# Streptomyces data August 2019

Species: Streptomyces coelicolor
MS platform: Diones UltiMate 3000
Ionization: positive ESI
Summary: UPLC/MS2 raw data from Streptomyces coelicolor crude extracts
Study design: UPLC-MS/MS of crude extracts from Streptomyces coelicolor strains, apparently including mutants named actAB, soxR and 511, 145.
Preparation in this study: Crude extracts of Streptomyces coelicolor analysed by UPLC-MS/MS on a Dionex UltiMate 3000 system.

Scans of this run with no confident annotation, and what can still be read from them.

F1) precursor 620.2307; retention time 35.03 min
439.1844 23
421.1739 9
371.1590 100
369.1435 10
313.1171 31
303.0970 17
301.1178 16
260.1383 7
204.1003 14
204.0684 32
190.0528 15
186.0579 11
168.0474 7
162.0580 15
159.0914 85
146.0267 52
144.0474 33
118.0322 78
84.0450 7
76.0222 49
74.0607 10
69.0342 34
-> Fragments with one fitting formula: 84.0450 C4H6NO+, 74.0607 C3H8NO+. Formula: undetermined. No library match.

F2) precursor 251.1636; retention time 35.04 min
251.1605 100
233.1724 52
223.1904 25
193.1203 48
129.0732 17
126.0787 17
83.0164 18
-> Composition C15H23O3+; not identified further. Possibly formed in the source.

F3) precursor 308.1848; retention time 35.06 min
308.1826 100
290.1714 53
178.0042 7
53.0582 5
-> Ion C15H27NNaO4+, likely [M+Na]+ of C15H27NO4; structure open. Another ion of the same compound would help confirm this.
Peak formulas, by exact mass: 308.1826 C15H27NNaO4+ (precursor); 290.1714 C15H25NNaO3+ loss of H2O

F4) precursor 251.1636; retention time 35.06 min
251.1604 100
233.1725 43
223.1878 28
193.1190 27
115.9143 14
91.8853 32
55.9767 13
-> Composition C15H23O3+; not identified further. Possibly formed in the source.

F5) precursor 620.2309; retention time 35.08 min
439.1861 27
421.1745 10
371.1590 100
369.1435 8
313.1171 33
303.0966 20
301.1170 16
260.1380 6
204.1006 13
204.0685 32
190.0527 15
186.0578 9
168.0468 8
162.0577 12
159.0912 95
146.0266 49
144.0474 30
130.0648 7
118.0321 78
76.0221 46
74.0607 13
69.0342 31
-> Fragments with one fitting formula: 74.0607 C3H8NO+. Formula: undetermined. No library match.

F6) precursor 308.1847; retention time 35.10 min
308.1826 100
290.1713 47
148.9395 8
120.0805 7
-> Tentative composition C15H27NNaO4+. Another ion of the same compound would help confirm this.
Peak formulas, by exact mass: 308.1826 C15H27NNaO4+ (precursor); 290.1713 C15H25NNaO3+ loss of H2O; 120.0805 C8H10N+

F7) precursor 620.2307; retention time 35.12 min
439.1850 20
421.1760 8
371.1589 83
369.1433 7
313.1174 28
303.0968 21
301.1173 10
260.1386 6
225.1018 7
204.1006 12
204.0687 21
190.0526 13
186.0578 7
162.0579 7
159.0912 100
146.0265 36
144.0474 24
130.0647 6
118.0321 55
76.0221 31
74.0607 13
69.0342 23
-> Fragments with one fitting formula: 74.0607 C3H8NO+. Formula: undetermined. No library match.

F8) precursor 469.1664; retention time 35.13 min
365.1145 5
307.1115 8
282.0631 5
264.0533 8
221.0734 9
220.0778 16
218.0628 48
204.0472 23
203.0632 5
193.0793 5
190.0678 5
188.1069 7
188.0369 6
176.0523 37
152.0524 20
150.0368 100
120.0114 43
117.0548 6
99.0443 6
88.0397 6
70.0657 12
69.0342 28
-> Fragments with one fitting formula: 117.0548 C5H9O3+, 88.0397 C3H6NO2+, 70.0657 C4H8N+. Formula: undetermined. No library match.

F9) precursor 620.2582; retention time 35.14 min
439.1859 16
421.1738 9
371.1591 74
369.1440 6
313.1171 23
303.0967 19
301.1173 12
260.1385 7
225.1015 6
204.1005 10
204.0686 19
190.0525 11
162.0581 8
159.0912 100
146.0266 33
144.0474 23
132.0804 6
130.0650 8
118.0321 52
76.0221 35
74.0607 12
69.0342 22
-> Fragments with one fitting formula: 130.0650 C9H8N+, 74.0607 C3H8NO+. Formula: undetermined. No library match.

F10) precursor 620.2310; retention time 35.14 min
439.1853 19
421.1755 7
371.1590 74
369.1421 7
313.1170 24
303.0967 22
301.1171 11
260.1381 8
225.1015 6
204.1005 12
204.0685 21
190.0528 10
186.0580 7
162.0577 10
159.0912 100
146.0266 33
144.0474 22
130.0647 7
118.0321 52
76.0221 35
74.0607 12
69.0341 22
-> Fragments with one fitting formula: 74.0607 C3H8NO+. Formula: undetermined. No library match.

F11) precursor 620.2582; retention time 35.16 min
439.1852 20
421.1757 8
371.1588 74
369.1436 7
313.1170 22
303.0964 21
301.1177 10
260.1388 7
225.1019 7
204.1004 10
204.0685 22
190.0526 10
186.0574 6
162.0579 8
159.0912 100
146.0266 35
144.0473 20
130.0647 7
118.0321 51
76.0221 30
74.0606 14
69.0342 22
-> Fragments with one fitting formula: 74.0606 C3H8NO+. Formula: undetermined. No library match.

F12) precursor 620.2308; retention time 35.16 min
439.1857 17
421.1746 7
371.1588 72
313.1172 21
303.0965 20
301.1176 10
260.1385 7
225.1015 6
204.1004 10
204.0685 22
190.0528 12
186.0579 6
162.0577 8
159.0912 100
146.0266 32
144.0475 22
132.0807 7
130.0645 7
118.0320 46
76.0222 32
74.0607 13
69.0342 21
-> Fragments with one fitting formula: 132.0807 C9H10N+, 74.0607 C3H8NO+. Formula: undetermined. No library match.

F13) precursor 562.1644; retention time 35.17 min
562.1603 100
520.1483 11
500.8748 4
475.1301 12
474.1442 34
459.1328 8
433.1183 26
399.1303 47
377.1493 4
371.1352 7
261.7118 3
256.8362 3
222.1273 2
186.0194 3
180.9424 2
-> Ion C27H29N3NaO7S+, likely [M+Na]+ of C27H29N3O7S; structure open. Another ion of the same compound would help confirm this.
Peak formulas, by exact mass: 562.1603 C27H29N3NaO7S+ (precursor); 520.1483 C25H27N3NaO6S+ loss of C2H2O; 433.1183 C22H22N2NaO4S+

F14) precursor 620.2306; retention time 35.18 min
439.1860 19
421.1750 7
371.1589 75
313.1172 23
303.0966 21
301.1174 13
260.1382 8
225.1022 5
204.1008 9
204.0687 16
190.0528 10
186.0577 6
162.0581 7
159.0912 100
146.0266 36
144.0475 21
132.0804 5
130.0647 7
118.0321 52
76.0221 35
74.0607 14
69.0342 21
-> Fragments with one fitting formula: 74.0607 C3H8NO+. Formula: undetermined. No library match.

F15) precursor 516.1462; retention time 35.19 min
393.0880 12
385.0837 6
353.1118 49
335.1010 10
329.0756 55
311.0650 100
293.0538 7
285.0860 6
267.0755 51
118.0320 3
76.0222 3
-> Tentative composition C24H26N3O8S+.
Peak formulas, by exact mass: 393.0880 C21H17N2O4S+; 335.1010 C19H15N2O4+; 329.0756 C16H13N2O6+; 311.0650 C16H11N2O5+; 293.0538 C16H9N2O4+; 285.0860 C15H13N2O4+; 267.0755 C15H11N2O3+
